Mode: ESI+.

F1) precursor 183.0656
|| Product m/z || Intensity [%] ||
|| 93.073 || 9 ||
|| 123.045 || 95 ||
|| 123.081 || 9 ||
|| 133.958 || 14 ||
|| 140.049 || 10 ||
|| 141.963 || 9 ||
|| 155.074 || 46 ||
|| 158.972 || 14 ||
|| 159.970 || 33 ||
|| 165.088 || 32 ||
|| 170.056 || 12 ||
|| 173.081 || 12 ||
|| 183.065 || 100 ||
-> Tentatively Syringaldehyde, COc1cc(C=O)cc(OC)c1O or a related isomer (C9H10O4, [M+H]+). It comes off at 152 s.

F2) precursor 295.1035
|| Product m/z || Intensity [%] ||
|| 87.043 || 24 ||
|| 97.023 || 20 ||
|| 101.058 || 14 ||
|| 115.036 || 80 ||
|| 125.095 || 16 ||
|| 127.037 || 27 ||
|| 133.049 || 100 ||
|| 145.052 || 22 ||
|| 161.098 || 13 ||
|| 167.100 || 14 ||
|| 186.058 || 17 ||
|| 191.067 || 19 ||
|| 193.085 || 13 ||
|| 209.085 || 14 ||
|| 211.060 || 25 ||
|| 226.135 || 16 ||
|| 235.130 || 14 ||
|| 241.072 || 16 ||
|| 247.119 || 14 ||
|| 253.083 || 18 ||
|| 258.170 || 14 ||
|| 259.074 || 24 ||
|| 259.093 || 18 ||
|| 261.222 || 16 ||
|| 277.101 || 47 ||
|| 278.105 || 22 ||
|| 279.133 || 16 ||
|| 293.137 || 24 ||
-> Tentative composition C11H19O9+. A better scan would help confirm this. Much of the strong signal is not assigned to this ion. It comes off at 154 s.

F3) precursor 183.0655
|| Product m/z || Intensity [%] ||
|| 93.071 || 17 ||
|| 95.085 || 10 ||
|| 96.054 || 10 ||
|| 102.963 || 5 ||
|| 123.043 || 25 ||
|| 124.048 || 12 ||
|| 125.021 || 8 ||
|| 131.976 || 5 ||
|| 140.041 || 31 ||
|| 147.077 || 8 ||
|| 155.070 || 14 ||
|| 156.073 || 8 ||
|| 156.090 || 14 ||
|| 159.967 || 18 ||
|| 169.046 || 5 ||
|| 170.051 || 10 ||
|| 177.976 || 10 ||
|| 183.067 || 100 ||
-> Ion C9H11O4+, likely [M+H]+ of C9H10O4; structure open. It comes off at 151 s.

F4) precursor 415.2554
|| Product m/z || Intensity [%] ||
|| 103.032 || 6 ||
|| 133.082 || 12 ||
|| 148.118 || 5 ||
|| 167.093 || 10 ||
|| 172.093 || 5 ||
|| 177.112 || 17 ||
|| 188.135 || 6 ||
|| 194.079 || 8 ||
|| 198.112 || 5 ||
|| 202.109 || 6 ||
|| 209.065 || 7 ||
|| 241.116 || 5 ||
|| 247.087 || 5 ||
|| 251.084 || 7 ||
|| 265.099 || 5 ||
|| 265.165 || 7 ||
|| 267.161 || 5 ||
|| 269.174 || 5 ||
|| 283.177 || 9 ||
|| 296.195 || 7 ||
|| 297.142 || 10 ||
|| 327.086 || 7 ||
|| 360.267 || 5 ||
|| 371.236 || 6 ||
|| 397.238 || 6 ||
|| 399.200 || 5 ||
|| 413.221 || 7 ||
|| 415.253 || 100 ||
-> The ion is C18H39O10+. A better scan would help confirm this. It comes off at 151 s.

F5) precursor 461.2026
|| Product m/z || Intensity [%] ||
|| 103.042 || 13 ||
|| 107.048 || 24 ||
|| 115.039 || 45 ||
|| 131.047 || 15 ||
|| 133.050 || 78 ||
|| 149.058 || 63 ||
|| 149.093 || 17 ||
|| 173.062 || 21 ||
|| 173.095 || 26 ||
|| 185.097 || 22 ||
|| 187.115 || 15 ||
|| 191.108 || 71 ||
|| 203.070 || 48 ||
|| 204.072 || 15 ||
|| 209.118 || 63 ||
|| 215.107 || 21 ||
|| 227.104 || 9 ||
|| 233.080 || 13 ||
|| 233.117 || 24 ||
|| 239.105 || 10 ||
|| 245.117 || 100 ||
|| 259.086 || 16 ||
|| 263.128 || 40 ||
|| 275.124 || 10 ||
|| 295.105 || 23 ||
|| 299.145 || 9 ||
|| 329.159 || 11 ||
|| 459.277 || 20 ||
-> [M+H]+ of C21H32O11; probably CC(CCc1ccc(O)cc1)OC1OC(COC2OCC(O)(CO)C2O)C(O)C(O)C1O or a near isomer. Confidence 0.82. It comes off at 154 s.
Possible structures for C21H32O11 [M+H]+ (probability): CC(CCc1ccc(O)cc1)OC1OC(COC2OCC(O)(CO)C2O)C(O)C(O)C1O (16%) | something else (84%)
Peaks: 329.159 C16H25O7+ (C5H8O4 lost) | 263.128 C15H19O4+ (C6H14O7 lost) | 245.117 C15H17O3+ | 239.105 C16H15O2+ | 233.117 C14H17O3+ | 233.080 C13H13O4+ | 215.107 C14H15O2+ | 209.118 C12H17O3+ | 203.070 C12H11O3+ | 191.108 C12H15O2+ | 185.097 C13H13O+ | 173.095 C12H13O+ | 149.058 C9H9O2+ | 133.050 C5H9O4+ | 115.039 C5H7O3+ | 107.048 C7H7O+

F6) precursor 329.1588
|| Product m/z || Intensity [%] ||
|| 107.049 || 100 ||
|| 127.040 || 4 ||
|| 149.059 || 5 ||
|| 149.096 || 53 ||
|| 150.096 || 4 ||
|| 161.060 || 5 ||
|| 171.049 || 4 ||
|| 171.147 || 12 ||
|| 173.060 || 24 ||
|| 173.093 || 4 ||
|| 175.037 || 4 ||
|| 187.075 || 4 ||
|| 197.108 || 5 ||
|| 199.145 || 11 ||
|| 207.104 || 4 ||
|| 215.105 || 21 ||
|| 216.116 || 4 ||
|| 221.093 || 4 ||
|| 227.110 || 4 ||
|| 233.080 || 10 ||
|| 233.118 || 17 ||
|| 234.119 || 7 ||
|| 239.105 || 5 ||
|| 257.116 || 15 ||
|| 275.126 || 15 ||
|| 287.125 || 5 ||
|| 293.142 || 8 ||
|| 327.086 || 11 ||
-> Tentatively Rhododendrin, CC(CCc1ccc(O)cc1)OC1OC(CO)C(O)C(O)C1O or a related isomer (C16H24O7, [M+H]+). Confidence 0.50. It comes off at 152 s.
Possible structures for C16H24O7 [M+H]+ (probability): Rhododendrin, CC(CCc1ccc(O)cc1)OC1OC(CO)C(O)C(O)C1O (38%) | CC(O)CCc1ccc(OC2OC(CO)C(O)C(O)C2O)cc1 (5%) | something else (57%)
Peaks: 275.126 C16H19O4+ (3 H2O lost) | 257.116 C16H17O3+ (H8O4 lost) | 239.105 C16H15O2+ (H10O5 lost) | 233.118 C14H17O3+ (C2H8O4 lost) | 233.080 C13H13O4+ (C3H12O3 lost) | 215.105 C14H15O2+ (C2H10O5 lost) | 173.060 C11H9O2+ (C5H16O5 lost) | 171.049 C4H11O7+ (C12H14 lost) | 161.060 C10H9O2+ (C6H16O5 lost) | 149.096 C10H13O+ (C6H12O6 lost) | 149.059 C9H9O2+ (C7H16O5 lost) | 107.049 C7H7O+

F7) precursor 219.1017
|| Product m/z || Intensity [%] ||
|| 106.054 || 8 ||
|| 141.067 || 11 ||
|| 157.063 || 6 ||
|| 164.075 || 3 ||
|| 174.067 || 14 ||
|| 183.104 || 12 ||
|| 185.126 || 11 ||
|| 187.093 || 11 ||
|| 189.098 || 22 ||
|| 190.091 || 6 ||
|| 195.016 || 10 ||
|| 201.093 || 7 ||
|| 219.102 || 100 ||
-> The ion is C13H15O3+. A better scan would help confirm this. It comes off at 155 s.

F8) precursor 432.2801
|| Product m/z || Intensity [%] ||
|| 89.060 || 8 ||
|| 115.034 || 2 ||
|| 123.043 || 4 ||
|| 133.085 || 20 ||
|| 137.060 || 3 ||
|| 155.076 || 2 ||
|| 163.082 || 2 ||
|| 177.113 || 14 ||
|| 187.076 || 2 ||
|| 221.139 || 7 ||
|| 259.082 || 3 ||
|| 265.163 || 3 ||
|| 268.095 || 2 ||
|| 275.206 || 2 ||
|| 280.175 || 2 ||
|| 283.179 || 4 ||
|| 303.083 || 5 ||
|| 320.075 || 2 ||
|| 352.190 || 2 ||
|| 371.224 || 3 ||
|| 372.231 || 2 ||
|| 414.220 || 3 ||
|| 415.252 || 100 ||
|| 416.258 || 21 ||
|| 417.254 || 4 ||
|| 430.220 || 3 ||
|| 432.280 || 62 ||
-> Likely Nonaethylene glycol, OCCOCCOCCOCCOCCOCCOCCOCCOCCO (C18H38O10, [M+NH4]+). Confidence 0.84. It comes off at 152 s.
Possible structures for C18H38O10 [M+NH4]+ (probability): Nonaethylene glycol, OCCOCCOCCOCCOCCOCCOCCOCCOCCO (84%) | something else (16%)
Peaks: 432.280 C18H42NO10+ (precursor) | 415.252 C18H39O10+ (NH3 lost) | 221.139 C10H21O5+ from *CCOCCOCCOCCOCCO | 177.113 C8H17O4+ from *CCOCCOCCOCCO | 133.085 C6H13O3+ from *CCOCCOCCO | 123.043 C7H7O2+ | 89.060 C4H9O2+ from *CCOCCO

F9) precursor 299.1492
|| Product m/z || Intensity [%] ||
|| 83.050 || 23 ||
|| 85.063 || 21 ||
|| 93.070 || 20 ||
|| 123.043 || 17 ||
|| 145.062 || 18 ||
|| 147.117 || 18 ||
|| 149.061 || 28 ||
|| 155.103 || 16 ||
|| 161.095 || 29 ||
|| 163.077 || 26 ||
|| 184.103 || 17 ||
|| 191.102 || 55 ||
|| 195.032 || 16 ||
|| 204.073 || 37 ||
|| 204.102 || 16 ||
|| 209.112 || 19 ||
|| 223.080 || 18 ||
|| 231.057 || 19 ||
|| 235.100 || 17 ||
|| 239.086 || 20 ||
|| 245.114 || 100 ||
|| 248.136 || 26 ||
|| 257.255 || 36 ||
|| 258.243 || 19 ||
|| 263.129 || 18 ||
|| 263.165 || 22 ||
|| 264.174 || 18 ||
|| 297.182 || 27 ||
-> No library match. No confident formula. Mass differences fit 2 H2O to 263.129. Small ions: 147.117 C11H15+, 93.070 C7H9+, 83.050 C5H7O+. It comes off at 155 s.

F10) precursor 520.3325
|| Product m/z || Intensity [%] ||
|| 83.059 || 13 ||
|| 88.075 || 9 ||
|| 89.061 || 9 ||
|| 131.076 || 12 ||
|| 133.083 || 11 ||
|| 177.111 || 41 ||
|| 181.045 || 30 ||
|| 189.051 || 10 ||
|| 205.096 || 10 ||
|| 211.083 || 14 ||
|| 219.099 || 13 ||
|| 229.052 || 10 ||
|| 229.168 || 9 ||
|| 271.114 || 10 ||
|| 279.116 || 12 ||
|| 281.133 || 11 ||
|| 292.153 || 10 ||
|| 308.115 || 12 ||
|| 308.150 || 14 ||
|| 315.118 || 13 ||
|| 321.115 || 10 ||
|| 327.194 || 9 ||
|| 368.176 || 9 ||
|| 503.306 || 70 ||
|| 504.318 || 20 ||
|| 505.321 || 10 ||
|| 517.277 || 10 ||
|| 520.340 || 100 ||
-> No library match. No confident formula. Mass differences fit NH3 to 503.306. Small ions: 89.061 C4H9O2+, 88.075 C4H10NO+. It comes off at 158 s.

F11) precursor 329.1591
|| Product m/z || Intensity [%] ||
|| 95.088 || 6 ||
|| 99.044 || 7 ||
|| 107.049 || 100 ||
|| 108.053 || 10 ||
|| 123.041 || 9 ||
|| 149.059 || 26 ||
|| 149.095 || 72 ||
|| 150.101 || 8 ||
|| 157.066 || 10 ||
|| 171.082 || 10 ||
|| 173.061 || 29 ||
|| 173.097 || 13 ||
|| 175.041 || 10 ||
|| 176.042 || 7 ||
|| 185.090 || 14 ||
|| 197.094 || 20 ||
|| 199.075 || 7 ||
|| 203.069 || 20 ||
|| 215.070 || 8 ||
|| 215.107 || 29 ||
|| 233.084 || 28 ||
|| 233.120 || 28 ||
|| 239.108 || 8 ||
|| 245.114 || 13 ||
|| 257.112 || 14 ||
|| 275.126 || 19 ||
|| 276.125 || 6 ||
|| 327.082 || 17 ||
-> Tentative composition C16H25O7+. A better scan would help confirm this. It comes off at 153 s.

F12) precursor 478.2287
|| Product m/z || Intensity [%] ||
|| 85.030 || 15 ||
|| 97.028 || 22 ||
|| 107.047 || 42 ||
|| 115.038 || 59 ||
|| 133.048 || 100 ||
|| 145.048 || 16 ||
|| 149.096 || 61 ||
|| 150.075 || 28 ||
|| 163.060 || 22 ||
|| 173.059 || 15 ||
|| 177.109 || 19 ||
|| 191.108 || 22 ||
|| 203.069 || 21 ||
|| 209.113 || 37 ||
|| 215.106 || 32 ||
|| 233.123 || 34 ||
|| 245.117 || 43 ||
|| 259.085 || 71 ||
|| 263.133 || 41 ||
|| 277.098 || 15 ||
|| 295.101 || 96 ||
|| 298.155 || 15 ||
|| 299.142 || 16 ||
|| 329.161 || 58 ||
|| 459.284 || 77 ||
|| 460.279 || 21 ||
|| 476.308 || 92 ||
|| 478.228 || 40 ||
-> The ion is C21H36NO11+. Likely class: Fatty Acyls. Confidence 0.92. It comes off at 154 s.
Peaks: 478.228 C21H36NO11+ (precursor) | 329.161 C16H25O7+ (C5H11NO4 lost) | 295.101 C11H19O9+ (C10H17NO2 lost) | 245.117 C15H17O3+ | 215.106 C14H15O2+ | 203.069 C12H11O3+ | 191.108 C12H15O2+ | 173.059 C11H9O2+ | 163.060 C6H11O5+ | 150.075 C5H12NO4+ | 149.096 C10H13O+ | 115.038 C5H7O3+ | 97.028 C5H5O2+

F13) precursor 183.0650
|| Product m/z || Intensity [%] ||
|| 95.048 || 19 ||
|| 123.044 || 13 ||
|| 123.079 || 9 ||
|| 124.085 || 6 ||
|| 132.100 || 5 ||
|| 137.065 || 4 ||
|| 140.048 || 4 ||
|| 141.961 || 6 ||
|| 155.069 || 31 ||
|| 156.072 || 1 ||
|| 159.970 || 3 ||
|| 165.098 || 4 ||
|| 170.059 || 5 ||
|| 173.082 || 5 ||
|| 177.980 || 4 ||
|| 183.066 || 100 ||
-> The ion is C9H11O4+. A better scan would help confirm this. It comes off at 157 s.

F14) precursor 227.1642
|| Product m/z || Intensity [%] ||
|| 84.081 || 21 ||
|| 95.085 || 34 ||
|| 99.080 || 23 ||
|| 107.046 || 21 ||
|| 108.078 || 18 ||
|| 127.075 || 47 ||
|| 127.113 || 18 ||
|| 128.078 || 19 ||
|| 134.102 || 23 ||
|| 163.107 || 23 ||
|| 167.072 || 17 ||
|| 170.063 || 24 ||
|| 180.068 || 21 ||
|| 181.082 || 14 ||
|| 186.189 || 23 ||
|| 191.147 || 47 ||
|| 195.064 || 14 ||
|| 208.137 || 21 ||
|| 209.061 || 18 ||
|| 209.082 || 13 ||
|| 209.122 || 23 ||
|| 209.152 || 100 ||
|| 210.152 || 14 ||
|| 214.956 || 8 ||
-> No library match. No confident formula. It comes off at 158 s.

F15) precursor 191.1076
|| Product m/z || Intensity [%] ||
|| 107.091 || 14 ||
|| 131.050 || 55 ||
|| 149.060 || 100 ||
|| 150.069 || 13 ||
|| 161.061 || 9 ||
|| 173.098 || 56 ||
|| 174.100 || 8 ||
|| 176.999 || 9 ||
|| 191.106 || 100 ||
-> The ion is C12H15O2+. A better scan would help confirm this. Confidence 0.92. It comes off at 153 s.
Peaks: 191.106 C12H15O2+ (precursor) | 161.061 C10H9O2+ (C2H6 lost) | 149.060 C9H9O2+ (C3H6 lost) | 131.050 C9H7O+ (C3H8O lost)

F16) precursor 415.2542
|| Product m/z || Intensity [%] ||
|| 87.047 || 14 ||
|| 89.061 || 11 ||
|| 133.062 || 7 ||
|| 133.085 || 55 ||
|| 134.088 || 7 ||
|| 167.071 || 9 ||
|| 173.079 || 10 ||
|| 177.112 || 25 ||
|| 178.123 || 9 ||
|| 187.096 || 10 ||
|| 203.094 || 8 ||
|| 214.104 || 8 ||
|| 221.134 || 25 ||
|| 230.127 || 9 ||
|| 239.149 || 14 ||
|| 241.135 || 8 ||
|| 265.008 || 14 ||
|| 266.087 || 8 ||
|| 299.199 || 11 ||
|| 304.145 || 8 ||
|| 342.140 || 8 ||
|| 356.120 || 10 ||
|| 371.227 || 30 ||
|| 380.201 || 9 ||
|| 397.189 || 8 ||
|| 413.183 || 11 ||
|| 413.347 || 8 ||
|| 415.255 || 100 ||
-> Likely Nonaethylene glycol, OCCOCCOCCOCCOCCOCCOCCOCCOCCO (C18H38O10, [M+H]+). It comes off at 152 s.

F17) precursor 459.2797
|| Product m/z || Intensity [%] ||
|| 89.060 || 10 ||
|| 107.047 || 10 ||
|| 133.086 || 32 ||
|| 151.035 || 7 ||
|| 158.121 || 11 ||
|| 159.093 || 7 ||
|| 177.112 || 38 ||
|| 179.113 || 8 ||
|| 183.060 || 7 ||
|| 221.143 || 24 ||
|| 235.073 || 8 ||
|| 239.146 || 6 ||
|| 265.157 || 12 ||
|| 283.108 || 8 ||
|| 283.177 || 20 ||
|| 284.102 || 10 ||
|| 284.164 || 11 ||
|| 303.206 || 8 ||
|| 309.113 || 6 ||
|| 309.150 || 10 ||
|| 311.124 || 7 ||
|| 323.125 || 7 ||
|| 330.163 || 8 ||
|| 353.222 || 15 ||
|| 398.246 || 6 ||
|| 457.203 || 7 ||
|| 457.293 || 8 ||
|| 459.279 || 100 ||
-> The ion is C20H43O11+. A better scan would help confirm this. It comes off at 158 s.

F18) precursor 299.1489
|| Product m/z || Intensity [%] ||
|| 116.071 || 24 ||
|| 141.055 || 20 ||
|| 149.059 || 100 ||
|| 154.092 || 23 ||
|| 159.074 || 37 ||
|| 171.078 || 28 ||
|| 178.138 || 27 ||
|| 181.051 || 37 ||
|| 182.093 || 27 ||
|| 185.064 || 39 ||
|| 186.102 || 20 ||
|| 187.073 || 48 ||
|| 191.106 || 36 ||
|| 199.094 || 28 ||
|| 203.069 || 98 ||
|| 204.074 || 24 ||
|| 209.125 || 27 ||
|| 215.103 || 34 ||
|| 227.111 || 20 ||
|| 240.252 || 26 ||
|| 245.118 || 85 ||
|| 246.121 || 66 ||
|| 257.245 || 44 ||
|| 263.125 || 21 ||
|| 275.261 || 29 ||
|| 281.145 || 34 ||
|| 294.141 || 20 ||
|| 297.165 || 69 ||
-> Tentative composition C15H23O6+. A better scan would help confirm this. Much of the strong signal is not assigned to this ion. It comes off at 151 s.

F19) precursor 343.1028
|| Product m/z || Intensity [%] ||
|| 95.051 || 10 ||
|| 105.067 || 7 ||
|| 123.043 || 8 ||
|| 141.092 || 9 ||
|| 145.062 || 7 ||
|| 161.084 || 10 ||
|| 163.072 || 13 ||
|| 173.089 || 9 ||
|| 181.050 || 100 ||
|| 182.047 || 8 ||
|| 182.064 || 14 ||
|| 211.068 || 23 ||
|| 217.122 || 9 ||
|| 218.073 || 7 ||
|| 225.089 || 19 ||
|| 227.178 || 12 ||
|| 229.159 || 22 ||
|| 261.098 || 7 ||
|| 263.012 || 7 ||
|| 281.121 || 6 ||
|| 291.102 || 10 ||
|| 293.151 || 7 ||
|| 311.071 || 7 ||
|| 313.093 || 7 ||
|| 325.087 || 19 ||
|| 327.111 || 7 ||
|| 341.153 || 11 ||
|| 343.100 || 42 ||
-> Tentative composition C15H19O9+. A better scan would help confirm this. It comes off at 158 s.

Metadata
Organism: Homo sapiens
Instrument: maXis
Preparation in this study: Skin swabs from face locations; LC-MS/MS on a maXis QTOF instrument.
This injection: material: facial skin swab; time: day 1, 4 hours after first use; treatment: Colgate facial cleanser
Dataset: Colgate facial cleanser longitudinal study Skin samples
Keywords: Facial cleanser, skin, temporal
